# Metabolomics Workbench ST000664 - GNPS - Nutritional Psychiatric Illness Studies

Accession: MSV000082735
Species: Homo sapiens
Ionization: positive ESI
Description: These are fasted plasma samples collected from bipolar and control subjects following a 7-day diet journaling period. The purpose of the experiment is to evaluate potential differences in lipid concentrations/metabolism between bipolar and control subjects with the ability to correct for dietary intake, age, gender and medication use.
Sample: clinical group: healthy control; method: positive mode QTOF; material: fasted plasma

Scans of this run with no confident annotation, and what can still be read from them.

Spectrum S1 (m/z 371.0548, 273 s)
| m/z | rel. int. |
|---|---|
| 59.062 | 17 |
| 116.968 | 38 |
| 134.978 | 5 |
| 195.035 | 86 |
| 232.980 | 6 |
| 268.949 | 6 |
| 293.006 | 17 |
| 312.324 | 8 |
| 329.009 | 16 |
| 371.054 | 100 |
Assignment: Reads as metal adduct ion. Confidence 0.78.

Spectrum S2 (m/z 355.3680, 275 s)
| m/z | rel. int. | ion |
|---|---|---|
| 57.072 | 3 |  |
| 69.072 | 5 |  |
| 83.087 | 5 |  |
| 97.102 | 5 | C7H13+ |
| 121.101 | 4 |  |
| 135.117 | 5 | C10H15+ |
| 149.132 | 5 | C11H17+ |
| 303.304 | 18 |  |
| 321.315 | 31 |  |
| 338.342 | 100 | C22H44NO+ (NH3 lost) |
Assignment: Best ion formula, uncertain: C22H47N2O+. Confidence 0.81.

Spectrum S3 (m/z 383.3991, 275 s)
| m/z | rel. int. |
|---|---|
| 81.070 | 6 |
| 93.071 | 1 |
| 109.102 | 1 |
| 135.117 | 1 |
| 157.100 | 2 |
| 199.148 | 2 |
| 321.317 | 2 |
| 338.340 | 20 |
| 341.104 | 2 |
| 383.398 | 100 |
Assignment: The ion is C24H51N2O+. This scan alone may not settle the call.

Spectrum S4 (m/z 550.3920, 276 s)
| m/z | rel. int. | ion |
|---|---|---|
| 119.090 | 4 |  |
| 137.090 | 6 |  |
| 165.091 | 100 | C10H13O2+ |
| 165.112 | 4 |  |
| 205.117 | 4 |  |
| 292.213 | 5 |  |
| 429.367 | 28 |  |
| 429.383 | 24 |  |
| 470.346 | 4 | C30H48NOS+ (C2H8O3 lost) |
| 550.388 | 47 | C32H56NO4S+ (precursor) |
Assignment: C32H56NO4S+; most likely C32H55NO4S as [M+H]+. No structure assigned. Likely class: Prenol lipids. Confidence 0.84.
Possible structures for C32H55NO4S [M+H]+ (probability): Cc1c(C)c2c(c(CNC(CS)C(=O)O)c1O)CCC(C)(CCCC(C)CCCC(C)CCCC(C)C)O2, p=0.17; Cc1c(C)c2c(c(C)c1O)CC(SCC(N)C(=O)O)C(C)(CCCC(C)CCCC(C)CCCC(C)C)O2 (in silico), p=0.03; not listed, p=0.80

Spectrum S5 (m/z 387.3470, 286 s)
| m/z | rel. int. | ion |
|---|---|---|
| 57.073 | 5 |  |
| 71.087 | 4 |  |
| 81.071 | 3 |  |
| 95.086 | 3 |  |
| 97.102 | 3 |  |
| 109.101 | 3 |  |
| 295.300 | 20 | C20H39O+ (C3H8O3 lost) |
| 313.314 | 7 |  |
| 369.336 | 100 | C23H45O3+ (H2O lost) |
| 387.345 | 34 | C23H47O4+ (precursor) |
Assignment: Probably MG 20:0, C23H46O4, as [M+H]+. Confidence 0.89.

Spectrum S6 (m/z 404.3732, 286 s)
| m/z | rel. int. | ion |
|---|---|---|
| 57.073 | 3 |  |
| 71.087 | 3 |  |
| 95.086 | 3 |  |
| 109.101 | 2 |  |
| 277.288 | 2 |  |
| 295.299 | 19 | C20H39O+ (C3H11NO3 lost) |
| 313.309 | 5 | C20H41O2+ (C3H9NO2 lost) |
| 369.335 | 100 | C23H45O3+ (H2O + NH3 lost) |
| 387.346 | 54 | C23H47O4+ (NH3 lost) |
| 404.373 | 8 | C23H50NO4+ (precursor) |
Assignment: A weak lead: MG 20:0, C23H46O4, [M+NH4]+. Confidence 0.52.

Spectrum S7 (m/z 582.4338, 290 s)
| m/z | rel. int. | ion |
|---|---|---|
| 69.035 | 4 |  |
| 129.054 | 14 | C6H9O3+ |
| 147.067 | 6 |  |
| 267.266 | 9 |  |
| 413.325 | 81 | C24H45O5+ (C9H15NO2 lost) |
| 431.336 | 100 | C24H47O6+ (C9H13NO lost) |
| 547.406 | 6 |  |
| 565.264 | 4 |  |
| 565.407 | 92 | C33H57O7+ (NH3 lost) |
| 582.437 | 17 | C33H60NO7+ (precursor) |
Assignment: Best ion formula, uncertain: C33H60NO7+. Confidence 0.64.

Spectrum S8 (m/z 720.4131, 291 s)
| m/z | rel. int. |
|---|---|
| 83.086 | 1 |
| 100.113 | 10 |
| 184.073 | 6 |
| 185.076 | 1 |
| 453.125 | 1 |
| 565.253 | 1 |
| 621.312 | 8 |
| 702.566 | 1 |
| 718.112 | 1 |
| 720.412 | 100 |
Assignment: Fragments with one fitting formula: 100.113 C6H14N+, 83.086 C6H11+.
